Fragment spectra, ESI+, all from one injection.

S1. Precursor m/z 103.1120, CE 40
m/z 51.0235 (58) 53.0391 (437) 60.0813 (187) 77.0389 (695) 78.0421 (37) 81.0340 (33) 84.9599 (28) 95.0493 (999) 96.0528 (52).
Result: Best ion formula, uncertain: C6H15O+. This ion alone may not settle the call. The spectrum may be mixed. Elutes at 100 s.

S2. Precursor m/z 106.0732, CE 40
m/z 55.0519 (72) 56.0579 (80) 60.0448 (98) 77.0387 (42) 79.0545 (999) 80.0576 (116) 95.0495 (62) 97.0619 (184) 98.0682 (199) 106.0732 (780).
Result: Small ions: 60.0448 C2H6NO+. No formula scored well. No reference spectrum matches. Elutes at 100 s.

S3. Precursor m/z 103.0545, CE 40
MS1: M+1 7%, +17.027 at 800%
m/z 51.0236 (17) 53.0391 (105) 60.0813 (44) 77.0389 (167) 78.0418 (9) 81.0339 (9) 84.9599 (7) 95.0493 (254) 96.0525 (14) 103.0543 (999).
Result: Composition C8H7+; not identified further. Possibly formed in the source. Elutes at 100 s.

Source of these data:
Source: Homo sapiens
Instrument: Thermo Q Exactive HF-X Orbitrap
Genotype: non-targeting control shRNA
Method: positive ion mode
Material: gastric cancer cells
Strain: SNU-668 Erastin-resistant
Run details: treatment: Control; sample source: NC5
Project: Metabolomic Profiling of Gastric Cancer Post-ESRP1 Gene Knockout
